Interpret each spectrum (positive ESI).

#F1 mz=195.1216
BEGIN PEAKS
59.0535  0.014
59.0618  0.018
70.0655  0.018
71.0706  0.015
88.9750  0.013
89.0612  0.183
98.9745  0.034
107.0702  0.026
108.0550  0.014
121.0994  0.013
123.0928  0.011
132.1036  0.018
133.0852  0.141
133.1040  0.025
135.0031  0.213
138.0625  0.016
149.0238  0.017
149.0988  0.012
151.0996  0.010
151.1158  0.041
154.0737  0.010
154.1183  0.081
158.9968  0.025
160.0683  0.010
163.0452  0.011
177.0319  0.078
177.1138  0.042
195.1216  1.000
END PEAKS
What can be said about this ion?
By mass alone: 108.0550 C5H6N3+, 107.0702 C4H11O3+, 70.0655 C4H8N+. No confident formula. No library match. Retention time: 23 s.

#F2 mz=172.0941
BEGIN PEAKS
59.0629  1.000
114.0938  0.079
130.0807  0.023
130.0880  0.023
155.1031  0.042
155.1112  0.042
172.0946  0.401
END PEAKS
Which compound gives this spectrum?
Best ion formula, uncertain: C6H15NNaO3+. Another ion of the same compound would help confirm this. Some main peaks are unassigned, so the spectrum may be mixed. Retention time: 26 s.

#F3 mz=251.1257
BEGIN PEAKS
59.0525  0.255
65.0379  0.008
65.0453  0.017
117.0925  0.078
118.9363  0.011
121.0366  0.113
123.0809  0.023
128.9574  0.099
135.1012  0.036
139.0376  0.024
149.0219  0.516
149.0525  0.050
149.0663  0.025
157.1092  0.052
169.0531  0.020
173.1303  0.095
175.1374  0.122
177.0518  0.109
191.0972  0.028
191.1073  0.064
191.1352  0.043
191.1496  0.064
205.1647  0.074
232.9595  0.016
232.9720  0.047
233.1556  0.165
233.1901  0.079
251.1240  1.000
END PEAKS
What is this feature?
Best ion formula, uncertain: C12H20NaO4+. Retention time: 27 s.

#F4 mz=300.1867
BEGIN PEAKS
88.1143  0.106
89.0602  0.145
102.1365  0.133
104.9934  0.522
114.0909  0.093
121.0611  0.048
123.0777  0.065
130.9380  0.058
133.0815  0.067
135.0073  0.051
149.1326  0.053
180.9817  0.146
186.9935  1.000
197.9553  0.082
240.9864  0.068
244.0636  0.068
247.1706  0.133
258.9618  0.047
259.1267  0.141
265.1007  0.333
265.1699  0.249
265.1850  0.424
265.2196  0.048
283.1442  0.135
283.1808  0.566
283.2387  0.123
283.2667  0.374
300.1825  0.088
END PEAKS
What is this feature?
By mass alone: 89.0602 C4H9O2+. No confident formula. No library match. Retention time: 28 s.

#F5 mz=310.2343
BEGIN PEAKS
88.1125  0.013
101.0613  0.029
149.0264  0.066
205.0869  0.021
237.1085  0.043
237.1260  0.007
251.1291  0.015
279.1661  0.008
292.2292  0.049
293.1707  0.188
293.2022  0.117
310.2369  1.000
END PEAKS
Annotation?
The ion is C16H33NNaO3+. Another ion of the same compound would help confirm this. Retention time: 53 s.

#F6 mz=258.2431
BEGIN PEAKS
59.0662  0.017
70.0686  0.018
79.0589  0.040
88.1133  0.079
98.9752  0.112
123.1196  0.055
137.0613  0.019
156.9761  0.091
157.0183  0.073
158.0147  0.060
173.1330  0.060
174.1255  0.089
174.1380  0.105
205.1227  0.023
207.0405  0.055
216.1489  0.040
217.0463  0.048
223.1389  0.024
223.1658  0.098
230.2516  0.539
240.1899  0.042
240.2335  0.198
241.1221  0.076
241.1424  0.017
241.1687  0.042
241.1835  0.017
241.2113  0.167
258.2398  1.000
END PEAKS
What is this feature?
Mass differences fit H2O to 240.2335. No confident formula. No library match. Retention time: 81 s.

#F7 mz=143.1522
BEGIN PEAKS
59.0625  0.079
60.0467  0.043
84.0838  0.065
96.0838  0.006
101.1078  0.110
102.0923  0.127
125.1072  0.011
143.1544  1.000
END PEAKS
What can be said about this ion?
No confident formula. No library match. Retention time: 113 s.

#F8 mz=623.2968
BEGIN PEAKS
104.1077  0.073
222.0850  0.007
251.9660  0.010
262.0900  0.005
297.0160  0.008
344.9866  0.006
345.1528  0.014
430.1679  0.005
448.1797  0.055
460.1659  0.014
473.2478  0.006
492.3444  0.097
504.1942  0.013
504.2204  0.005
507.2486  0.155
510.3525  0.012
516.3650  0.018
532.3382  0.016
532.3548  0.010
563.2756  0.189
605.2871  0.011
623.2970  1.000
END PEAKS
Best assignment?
Mass differences fit C2H4O2 to 563.2756. By mass alone: 104.1077 C5H14NO+. No confident formula. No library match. Retention time: 119 s.

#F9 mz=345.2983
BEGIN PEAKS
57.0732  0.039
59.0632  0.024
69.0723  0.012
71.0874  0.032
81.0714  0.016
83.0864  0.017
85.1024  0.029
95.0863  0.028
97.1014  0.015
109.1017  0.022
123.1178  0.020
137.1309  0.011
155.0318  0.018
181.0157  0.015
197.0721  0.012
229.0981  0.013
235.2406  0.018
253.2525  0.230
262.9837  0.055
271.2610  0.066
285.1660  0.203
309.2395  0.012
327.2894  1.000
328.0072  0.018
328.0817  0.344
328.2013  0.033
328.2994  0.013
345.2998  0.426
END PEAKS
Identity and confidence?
Tentatively the lipid MG 17:0 (C20H40O4, [M+H]+). Retention time: 185 s.
Assigned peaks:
  m/z 345.2998 C20H41O4+ (precursor)
  m/z 327.2894 C20H39O3+ loss of H2O
  m/z 253.2525 C17H33O+ loss of C3H8O3

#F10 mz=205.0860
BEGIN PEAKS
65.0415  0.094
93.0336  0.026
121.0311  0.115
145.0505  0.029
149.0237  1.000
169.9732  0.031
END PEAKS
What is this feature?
[M+H-H2O]+ of C12H14O4; probably Monobutyl phthalate, CCCCOC(=O)c1ccccc1C(=O)O or a near isomer. Class: Benzene and substituted derivatives. Retention time: 246 s.
Ranked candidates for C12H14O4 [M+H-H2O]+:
  Monobutyl phthalate, CCCCOC(=O)c1ccccc1C(=O)O (0.39)
  not listed (0.61)
Assigned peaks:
  m/z 149.0237 C8H5O3+ loss of C4H8

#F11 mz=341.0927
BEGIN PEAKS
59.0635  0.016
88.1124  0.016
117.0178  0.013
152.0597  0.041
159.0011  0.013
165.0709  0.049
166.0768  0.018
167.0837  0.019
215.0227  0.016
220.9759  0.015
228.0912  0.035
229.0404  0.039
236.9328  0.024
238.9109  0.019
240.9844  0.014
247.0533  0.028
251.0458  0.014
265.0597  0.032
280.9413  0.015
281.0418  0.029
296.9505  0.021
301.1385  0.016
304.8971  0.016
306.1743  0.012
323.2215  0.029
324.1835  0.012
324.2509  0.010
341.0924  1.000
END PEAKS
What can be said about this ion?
Likely formula C19H17O4P ([M+H]+, ion C19H18O4P+). Retention time: 301 s.

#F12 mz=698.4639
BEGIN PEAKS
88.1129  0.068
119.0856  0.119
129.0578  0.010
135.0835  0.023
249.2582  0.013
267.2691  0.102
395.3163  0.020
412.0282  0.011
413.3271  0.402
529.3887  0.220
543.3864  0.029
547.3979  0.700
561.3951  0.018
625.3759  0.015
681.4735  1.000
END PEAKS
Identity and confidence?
By mass alone: 119.0856 C9H11+, 88.1129 C5H14N+. No confident formula. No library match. Retention time: 348 s.

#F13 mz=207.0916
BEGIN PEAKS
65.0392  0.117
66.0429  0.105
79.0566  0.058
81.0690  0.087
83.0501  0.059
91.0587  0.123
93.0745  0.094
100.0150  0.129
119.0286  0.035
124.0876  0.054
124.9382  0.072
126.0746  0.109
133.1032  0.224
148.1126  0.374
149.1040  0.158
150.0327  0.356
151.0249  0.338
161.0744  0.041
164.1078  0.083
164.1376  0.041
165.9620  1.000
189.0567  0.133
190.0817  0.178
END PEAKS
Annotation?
By mass alone: 83.0501 C5H7O+, 65.0392 C5H5+. No confident formula. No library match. Retention time: 394 s.

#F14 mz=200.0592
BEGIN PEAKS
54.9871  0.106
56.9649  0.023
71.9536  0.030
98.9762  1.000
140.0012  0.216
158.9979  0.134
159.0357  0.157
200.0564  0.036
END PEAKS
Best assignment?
Reads as calcium adduct ion (CaC7H14NO3+). Retention time: 396 s.

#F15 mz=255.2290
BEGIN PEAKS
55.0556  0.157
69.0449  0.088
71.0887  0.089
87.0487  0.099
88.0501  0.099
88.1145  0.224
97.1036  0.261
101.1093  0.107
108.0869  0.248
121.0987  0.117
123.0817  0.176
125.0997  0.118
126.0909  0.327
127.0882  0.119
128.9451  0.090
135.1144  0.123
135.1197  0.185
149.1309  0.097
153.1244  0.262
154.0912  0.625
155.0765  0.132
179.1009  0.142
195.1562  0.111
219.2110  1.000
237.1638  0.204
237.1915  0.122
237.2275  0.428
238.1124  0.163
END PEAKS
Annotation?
No confident formula. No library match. Retention time: 417 s.

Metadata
Sample: material: lipid standards; run type: standard; method: positive mode
Data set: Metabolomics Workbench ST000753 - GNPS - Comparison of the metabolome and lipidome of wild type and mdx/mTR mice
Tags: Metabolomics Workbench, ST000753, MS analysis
